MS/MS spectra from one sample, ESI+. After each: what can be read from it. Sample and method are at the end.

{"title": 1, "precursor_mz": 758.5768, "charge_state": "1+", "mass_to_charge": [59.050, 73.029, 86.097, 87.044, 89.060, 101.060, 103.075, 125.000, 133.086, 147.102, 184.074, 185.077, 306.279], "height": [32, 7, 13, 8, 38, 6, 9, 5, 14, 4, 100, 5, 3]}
By mass alone: 133.086 C6H13O3+, 103.075 C5H11O2+, 101.060 C5H9O2+, 89.060 C4H9O2+, 87.044 C4H7O2+, 86.097 C5H12N+, 73.029 C3H5O2+, 59.050 C3H7O+. Often a marker: 89.060 (polyethylene glycol unit); isomers are possible. Retention time: 6.8 min.

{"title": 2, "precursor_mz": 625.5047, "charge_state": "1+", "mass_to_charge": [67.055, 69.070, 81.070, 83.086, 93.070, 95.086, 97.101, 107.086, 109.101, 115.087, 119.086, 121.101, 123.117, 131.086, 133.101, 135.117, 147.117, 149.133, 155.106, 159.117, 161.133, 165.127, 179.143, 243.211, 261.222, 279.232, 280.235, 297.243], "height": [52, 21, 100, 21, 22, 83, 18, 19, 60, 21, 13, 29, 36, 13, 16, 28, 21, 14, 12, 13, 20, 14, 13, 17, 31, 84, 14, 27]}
Best ion formula, uncertain: C37H69O7+. This ion alone may not settle the call. (p = 0.50). Retention time: 6.8 min.
Peak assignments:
- 297.243: C18H33O3+
- 279.232: C18H31O2+
- 261.222: C18H29O+
- 243.211: C18H27+
- 179.143: C12H19O+
- 165.127: C11H17O+
- 161.133: C12H17+
- 159.117: C12H15+
- 155.106: C9H15O2+
- 149.133: C11H17+
- 147.117: C11H15+
- 135.117: C10H15+
- 133.101: C10H13+
- 131.086: C10H11+
- 123.117: C9H15+
- 119.086: C9H11+
- 109.101: C8H13+
- 107.086: C8H11+
- 97.101: C7H13+
- 95.086: C7H11+
- 93.070: C7H9+
- 83.086: C6H11+
- 81.070: C6H9+
- 69.070: C5H9+
- 67.055: C5H7+

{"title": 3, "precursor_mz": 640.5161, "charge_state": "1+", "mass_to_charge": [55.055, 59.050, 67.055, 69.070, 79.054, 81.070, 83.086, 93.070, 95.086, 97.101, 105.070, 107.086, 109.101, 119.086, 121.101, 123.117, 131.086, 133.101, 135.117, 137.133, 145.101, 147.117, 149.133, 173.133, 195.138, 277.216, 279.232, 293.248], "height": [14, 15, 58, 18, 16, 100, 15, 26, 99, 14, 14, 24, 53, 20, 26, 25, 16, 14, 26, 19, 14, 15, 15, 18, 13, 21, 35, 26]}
Ranked ion formulas (unconfirmed): C37H70NO7+, score 0.83. Assuming C37H70NO7+: fragments: 293.248 C19H33O2+, 279.232 C18H31O2+, 277.216 C18H29O2+, 195.138 C12H19O2+, 173.133 C13H17+, 149.133 C11H17+, 147.117 C11H15+, 145.101 C11H13+, 137.133 C10H17+, 135.117 C10H15+, 133.101 C10H13+, 131.086 C10H11+, 123.117 C9H15+, 119.086 C9H11+, 109.101 C8H13+, 107.086 C8H11+, 105.070 C8H9+, 97.101 C7H13+, 95.086 C7H11+, 93.070 C7H9+, 83.086 C6H11+, 81.070 C6H9+, 79.054 C6H7+, 69.070 C5H9+, 67.055 C5H7+, 59.050 C3H7O+, 55.055 C4H7+. Retention time: 6.9 min.

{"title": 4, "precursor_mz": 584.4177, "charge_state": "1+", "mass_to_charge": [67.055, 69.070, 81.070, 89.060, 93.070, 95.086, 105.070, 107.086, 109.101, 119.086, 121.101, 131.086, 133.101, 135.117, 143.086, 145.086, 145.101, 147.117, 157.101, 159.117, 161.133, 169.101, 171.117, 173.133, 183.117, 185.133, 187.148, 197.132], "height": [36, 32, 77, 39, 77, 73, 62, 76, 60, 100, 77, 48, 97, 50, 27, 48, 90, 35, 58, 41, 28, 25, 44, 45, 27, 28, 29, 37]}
Ranked ion formulas (unconfirmed): C32H58NO8+, score 0.25. By mass alone: 173.133 C13H17+, 171.117 C13H15+, 169.101 C13H13+, 161.133 C12H17+, 159.117 C12H15+, 157.101 C12H13+, 147.117 C11H15+, 145.101 C11H13+, 145.086 C7H13O3+, 143.086 C11H11+, 135.117 C10H15+, 133.101 C10H13+, 131.086 C10H11+, 119.086 C9H11+, 109.101 C8H13+, 107.086 C8H11+, 105.070 C8H9+, 95.086 C7H11+, 93.070 C7H9+, 89.060 C4H9O2+, 81.070 C6H9+, 69.070 C5H9+, 67.055 C5H7+. Often a marker: 89.060 (polyethylene glycol unit); isomers are possible. Retention time: 6.8 min.

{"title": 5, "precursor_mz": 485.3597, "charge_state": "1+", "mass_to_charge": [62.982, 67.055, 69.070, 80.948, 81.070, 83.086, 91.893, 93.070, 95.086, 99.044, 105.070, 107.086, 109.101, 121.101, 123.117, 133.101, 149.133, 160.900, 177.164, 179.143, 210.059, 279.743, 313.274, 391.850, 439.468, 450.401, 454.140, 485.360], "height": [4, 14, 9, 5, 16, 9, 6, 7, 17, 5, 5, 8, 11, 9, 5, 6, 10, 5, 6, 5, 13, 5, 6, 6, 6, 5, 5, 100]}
Best ion formula, uncertain: C29H50NaO4+. This ion alone may not settle the call. (p = 0.70). Retention time: 6.9 min.
Peak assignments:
- 485.360: precursor
- 313.274: C19H37O3+
- 179.143: C12H19O+
- 177.164: C13H21+
- 149.133: C11H17+
- 133.101: C10H13+
- 123.117: C9H15+
- 109.101: C8H13+
- 107.086: C8H11+
- 105.070: C8H9+
- 99.044: C5H7O2+
- 95.086: C7H11+
- 93.070: C7H9+
- 83.086: C6H11+
- 81.070: C6H9+
- 69.070: C5H9+
- 67.055: C5H7+

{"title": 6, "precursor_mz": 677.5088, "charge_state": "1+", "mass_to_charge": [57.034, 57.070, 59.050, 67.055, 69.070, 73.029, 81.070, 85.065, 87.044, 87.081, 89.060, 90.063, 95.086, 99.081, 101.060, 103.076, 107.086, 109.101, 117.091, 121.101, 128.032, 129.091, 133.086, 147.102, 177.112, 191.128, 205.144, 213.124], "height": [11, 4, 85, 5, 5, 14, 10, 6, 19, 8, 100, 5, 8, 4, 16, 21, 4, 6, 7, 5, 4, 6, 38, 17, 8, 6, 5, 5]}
Likely formula C37H70N2O7 ([M+Na]+, ion C37H70N2NaO7+). This ion alone may not settle the call. (p = 0.78). Retention time: 6.9 min.
Peak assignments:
- 213.124: C10H17N2O3+
- 205.144: C10H21O4+
- 191.128: C9H19O4+
- 147.102: C7H15O3+
- 129.091: C7H13O2+
- 128.032: C3H7NNaO3+
- 117.091: C6H13O2+
- 109.101: C8H13+
- 107.086: C8H11+
- 103.076: C5H11O2+
- 101.060: C5H9O2+
- 99.081: C6H11O+
- 95.086: C7H11+
- 87.081: C5H11O+
- 87.044: C4H7O2+
- 85.065: C5H9O+
- 81.070: C6H9+
- 73.029: C3H5O2+
- 69.070: C5H9+
- 67.055: C5H7+
- 59.050: C3H7O+
- 57.070: C4H9+
- 57.034: C3H5O+

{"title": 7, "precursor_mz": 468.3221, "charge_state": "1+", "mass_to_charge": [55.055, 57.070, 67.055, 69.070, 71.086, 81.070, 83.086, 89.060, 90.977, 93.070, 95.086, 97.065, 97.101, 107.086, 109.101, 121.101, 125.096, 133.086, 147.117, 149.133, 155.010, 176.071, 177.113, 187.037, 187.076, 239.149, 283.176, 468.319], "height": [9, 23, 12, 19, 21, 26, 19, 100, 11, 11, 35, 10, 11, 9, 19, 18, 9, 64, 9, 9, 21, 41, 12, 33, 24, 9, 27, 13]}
By mass alone: 149.133 C11H17+, 147.117 C11H15+, 133.086 C6H13O3+, 125.096 C8H13O+, 109.101 C8H13+, 107.086 C8H11+, 97.101 C7H13+, 97.065 C6H9O+, 95.086 C7H11+, 93.070 C7H9+, 89.060 C4H9O2+, 83.086 C6H11+, 81.070 C6H9+, 71.086 C5H11+, 69.070 C5H9+, 67.055 C5H7+, 57.070 C4H9+, 55.055 C4H7+. Often a marker: 133.086 (polyethylene glycol unit), 89.060 (polyethylene glycol unit); isomers are possible. Retention time: 6.8 min.

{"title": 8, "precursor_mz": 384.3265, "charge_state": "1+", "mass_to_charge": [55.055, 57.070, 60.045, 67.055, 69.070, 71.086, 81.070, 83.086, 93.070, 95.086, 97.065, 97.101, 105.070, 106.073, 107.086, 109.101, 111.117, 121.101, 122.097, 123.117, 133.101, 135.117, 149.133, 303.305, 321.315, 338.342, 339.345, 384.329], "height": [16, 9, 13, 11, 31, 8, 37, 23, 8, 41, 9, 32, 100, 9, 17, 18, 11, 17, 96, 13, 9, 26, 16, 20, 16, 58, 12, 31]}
Tentatively the lipid FA 18:2 amide of phenethylamine (C26H41NO, [M+H]+). (p = 0.56). Retention time: 7.0 min.
Peak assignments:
- 384.329: precursor
- 303.305: C22H39+
- 149.133: C11H17+
- 135.117: C10H15+
- 133.101: C10H13+
- 123.117: C9H15+
- 122.097: C8H12N+
- 111.117: C8H15+
- 109.101: C8H13+
- 107.086: C8H11+
- 105.070: C8H9+
- 97.101: C7H13+
- 97.065: C6H9O+
- 95.086: C7H11+
- 93.070: C7H9+
- 83.086: C6H11+
- 81.070: C6H9+
- 71.086: C5H11+
- 69.070: C5H9+
- 67.055: C5H7+
- 60.045: C2H6NO+
- 57.070: C4H9+
- 55.055: C4H7+

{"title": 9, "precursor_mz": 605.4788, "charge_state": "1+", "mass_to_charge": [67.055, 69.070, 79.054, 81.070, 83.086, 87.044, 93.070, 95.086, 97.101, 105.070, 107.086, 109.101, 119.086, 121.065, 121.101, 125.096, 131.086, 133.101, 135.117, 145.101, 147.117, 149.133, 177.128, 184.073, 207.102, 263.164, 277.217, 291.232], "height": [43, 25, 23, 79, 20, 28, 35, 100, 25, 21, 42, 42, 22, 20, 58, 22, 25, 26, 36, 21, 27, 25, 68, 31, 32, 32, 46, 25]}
By mass alone: 149.133 C11H17+, 147.117 C11H15+, 145.101 C11H13+, 135.117 C10H15+, 133.101 C10H13+, 131.086 C10H11+, 125.096 C8H13O+, 121.065 C8H9O+, 119.086 C9H11+, 109.101 C8H13+, 107.086 C8H11+, 105.070 C8H9+, 97.101 C7H13+, 95.086 C7H11+, 93.070 C7H9+, 87.044 C4H7O2+, 83.086 C6H11+, 81.070 C6H9+, 79.054 C6H7+, 69.070 C5H9+, 67.055 C5H7+. Retention time: 6.8 min.

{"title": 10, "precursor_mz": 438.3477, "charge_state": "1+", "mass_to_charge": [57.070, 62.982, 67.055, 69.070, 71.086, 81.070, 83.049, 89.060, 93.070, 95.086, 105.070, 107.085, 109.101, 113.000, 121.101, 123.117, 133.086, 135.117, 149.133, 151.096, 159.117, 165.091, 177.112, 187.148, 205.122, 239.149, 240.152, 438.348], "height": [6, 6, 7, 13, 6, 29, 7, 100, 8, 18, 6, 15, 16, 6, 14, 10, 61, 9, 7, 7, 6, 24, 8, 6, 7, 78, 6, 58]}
By mass alone: 159.117 C12H15+, 149.133 C11H17+, 135.117 C10H15+, 133.086 C6H13O3+, 123.117 C9H15+, 109.101 C8H13+, 107.085 C8H11+, 105.070 C8H9+, 95.086 C7H11+, 93.070 C7H9+, 89.060 C4H9O2+, 83.049 C5H7O+, 81.070 C6H9+, 71.086 C5H11+, 69.070 C5H9+, 67.055 C5H7+, 57.070 C4H9+. Often a marker: 133.086 (polyethylene glycol unit), 89.060 (polyethylene glycol unit); isomers are possible. Retention time: 6.8 min.

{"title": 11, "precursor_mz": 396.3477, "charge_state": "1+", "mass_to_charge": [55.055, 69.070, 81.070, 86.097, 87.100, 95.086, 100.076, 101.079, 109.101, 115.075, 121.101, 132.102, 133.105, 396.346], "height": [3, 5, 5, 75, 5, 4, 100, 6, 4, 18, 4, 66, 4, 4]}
Tentatively the lipid FA 18:1 amide of leucine (C24H45NO3, [M+H]+). (p = 0.67). Retention time: 6.8 min.
Peak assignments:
- 396.346: precursor
- 132.102: C6H14NO2+
- 115.075: C6H11O2+
- 100.076: C5H10NO+
- 95.086: C7H11+
- 86.097: C5H12N+
- 81.070: C6H9+
- 69.070: C5H9+

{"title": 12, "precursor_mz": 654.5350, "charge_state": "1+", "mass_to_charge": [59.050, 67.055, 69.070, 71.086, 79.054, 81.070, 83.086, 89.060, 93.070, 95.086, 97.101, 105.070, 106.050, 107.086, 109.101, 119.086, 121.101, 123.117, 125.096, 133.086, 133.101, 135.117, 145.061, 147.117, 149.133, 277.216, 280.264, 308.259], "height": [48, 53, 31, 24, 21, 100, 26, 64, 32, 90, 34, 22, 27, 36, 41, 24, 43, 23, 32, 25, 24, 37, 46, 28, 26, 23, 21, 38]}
By mass alone: 149.133 C11H17+, 147.117 C11H15+, 145.061 C5H9N2O3+, 135.117 C10H15+, 133.101 C10H13+, 133.086 C6H13O3+, 125.096 C8H13O+, 123.117 C9H15+, 119.086 C9H11+, 109.101 C8H13+, 107.086 C8H11+, 106.050 C3H8NO3+, 105.070 C8H9+, 97.101 C7H13+, 95.086 C7H11+, 93.070 C7H9+, 89.060 C4H9O2+, 83.086 C6H11+, 81.070 C6H9+, 79.054 C6H7+, 71.086 C5H11+, 69.070 C5H9+, 67.055 C5H7+, 59.050 C3H7O+. Often a marker: 133.086 (polyethylene glycol unit), 89.060 (polyethylene glycol unit); isomers are possible. Retention time: 6.9 min.

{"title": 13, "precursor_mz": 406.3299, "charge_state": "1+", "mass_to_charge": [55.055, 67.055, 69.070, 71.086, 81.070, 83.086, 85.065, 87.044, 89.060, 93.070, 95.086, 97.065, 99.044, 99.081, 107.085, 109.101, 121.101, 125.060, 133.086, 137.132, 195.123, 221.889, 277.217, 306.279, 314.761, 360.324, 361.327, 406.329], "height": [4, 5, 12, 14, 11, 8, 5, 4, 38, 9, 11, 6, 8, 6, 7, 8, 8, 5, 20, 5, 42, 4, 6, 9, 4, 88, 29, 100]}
Best ion formula, uncertain: C23H45NNaO3+. (p = 0.59). Retention time: 6.9 min.
Peak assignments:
- 406.329: precursor
- 360.324: C22H43NNaO+
- 306.279: C20H36NO+
- 137.132: C10H17+
- 125.060: C7H9O2+
- 109.101: C8H13+
- 107.085: C8H11+
- 99.081: C6H11O+
- 99.044: C5H7O2+
- 97.065: C6H9O+
- 95.086: C7H11+
- 93.070: C7H9+
- 87.044: C4H7O2+
- 85.065: C5H9O+
- 83.086: C6H11+
- 81.070: C6H9+
- 71.086: C5H11+
- 69.070: C5H9+
- 67.055: C5H7+
- 55.055: C4H7+

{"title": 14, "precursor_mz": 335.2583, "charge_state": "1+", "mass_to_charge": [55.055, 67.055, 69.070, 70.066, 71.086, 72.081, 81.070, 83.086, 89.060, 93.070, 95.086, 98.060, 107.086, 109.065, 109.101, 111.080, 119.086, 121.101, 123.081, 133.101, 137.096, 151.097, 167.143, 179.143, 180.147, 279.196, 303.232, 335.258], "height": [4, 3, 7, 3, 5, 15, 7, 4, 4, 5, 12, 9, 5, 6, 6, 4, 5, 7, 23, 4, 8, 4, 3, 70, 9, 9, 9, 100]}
The ion is C21H35O3+. This scan alone may not settle the call. (p = 0.96). Retention time: 6.9 min.
Peak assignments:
- 335.258: precursor
- 303.232: C20H31O2+
- 279.196: C17H27O3+
- 179.143: C12H19O+
- 167.143: C11H19O+
- 137.096: C9H13O+
- 133.101: C10H13+
- 123.081: C8H11O+
- 119.086: C9H11+
- 111.080: C7H11O+
- 109.101: C8H13+
- 109.065: C7H9O+
- 107.086: C8H11+
- 95.086: C7H11+
- 93.070: C7H9+
- 83.086: C6H11+
- 81.070: C6H9+
- 71.086: C5H11+
- 69.070: C5H9+
- 67.055: C5H7+
- 55.055: C4H7+

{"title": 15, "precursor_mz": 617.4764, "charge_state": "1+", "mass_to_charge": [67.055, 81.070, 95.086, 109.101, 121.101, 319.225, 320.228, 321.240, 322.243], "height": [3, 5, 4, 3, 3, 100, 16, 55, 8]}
Likely formula C36H66O6 ([M+Na]+, ion C36H66NaO6+). (p = 0.75). Retention time: 6.9 min.
Peak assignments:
- 321.240: C18H34NaO3+
- 319.225: C18H32NaO3+
- 81.070: C6H9+

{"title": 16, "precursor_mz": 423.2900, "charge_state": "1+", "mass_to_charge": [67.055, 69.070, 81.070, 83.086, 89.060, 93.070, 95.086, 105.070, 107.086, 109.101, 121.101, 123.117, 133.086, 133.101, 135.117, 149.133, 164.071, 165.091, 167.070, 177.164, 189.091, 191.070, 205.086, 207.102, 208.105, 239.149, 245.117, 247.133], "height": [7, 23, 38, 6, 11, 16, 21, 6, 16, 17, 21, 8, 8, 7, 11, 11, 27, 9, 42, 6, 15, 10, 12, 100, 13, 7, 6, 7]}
Best ion formula, uncertain: C28H39O3+. (p = 0.54). Retention time: 6.9 min.
Peak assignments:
- 247.133: C15H19O3+
- 245.117: C15H17O3+
- 207.102: C12H15O3+
- 205.086: C12H13O3+
- 191.070: C11H11O3+
- 189.091: C12H13O2+
- 177.164: C13H21+
- 167.070: C9H11O3+
- 165.091: C10H13O2+
- 149.133: C11H17+
- 135.117: C10H15+
- 133.101: C10H13+
- 123.117: C9H15+
- 109.101: C8H13+
- 107.086: C8H11+
- 105.070: C8H9+
- 95.086: C7H11+
- 93.070: C7H9+
- 83.086: C6H11+
- 81.070: C6H9+
- 69.070: C5H9+
- 67.055: C5H7+

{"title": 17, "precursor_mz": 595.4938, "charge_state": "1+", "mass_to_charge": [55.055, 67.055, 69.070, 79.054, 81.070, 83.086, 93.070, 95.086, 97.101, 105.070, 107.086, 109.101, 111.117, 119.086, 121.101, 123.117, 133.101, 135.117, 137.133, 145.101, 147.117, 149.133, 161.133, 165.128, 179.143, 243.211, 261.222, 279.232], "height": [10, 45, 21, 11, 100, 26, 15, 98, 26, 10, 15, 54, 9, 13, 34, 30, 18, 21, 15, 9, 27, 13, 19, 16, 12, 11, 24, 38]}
Best ion formula, uncertain: C36H67O6+. (p = 0.61). Retention time: 7.0 min.
Peak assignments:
- 279.232: C18H31O2+
- 261.222: C18H29O+
- 243.211: C18H27+
- 179.143: C12H19O+
- 165.128: C11H17O+
- 161.133: C12H17+
- 149.133: C11H17+
- 147.117: C11H15+
- 145.101: C11H13+
- 137.133: C10H17+
- 135.117: C10H15+
- 133.101: C10H13+
- 123.117: C9H15+
- 119.086: C9H11+
- 111.117: C8H15+
- 109.101: C8H13+
- 107.086: C8H11+
- 105.070: C8H9+
- 97.101: C7H13+
- 95.086: C7H11+
- 93.070: C7H9+
- 83.086: C6H11+
- 81.070: C6H9+
- 79.054: C6H7+
- 69.070: C5H9+
- 67.055: C5H7+
- 55.055: C4H7+

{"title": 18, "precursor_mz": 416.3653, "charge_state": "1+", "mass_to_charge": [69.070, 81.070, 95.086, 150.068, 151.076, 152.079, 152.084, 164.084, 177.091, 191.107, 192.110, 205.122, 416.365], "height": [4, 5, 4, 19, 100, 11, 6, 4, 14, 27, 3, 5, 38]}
By mass alone: 151.076 C9H11O2+, 81.070 C6H9+. Retention time: 6.8 min.

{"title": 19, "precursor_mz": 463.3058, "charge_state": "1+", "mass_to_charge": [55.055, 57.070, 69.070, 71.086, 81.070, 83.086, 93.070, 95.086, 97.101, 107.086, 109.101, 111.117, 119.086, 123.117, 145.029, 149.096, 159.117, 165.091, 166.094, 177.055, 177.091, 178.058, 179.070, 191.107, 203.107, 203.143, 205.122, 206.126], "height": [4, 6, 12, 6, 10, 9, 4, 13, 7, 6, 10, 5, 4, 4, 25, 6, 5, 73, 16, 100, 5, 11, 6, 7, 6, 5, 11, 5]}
Best ion formula, uncertain: C27H43O6+. This spectrum alone may not be enough to confirm it. (p = 0.67). Retention time: 6.9 min.
Peak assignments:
- 205.122: C13H17O2+
- 203.143: C14H19O+
- 203.107: C13H15O2+
- 191.107: C12H15O2+
- 179.070: C10H11O3+
- 177.091: C11H13O2+
- 177.055: C10H9O3+
- 165.091: C10H13O2+
- 159.117: C12H15+
- 149.096: C10H13O+
- 145.029: C9H5O2+
- 123.117: C9H15+
- 119.086: C9H11+
- 111.117: C8H15+
- 109.101: C8H13+
- 107.086: C8H11+
- 97.101: C7H13+
- 95.086: C7H11+
- 93.070: C7H9+
- 83.086: C6H11+
- 81.070: C6H9+
- 71.086: C5H11+
- 69.070: C5H9+
- 57.070: C4H9+
- 55.055: C4H7+

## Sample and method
Sample origin: Mus musculus
MS platform: Q Exactive
Preparation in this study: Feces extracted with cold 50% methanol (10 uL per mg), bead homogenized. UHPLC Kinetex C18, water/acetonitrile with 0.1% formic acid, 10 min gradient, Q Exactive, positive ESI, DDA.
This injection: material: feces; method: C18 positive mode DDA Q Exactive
Data set: Maternal Infant Mouse Antibiotics
MassIVE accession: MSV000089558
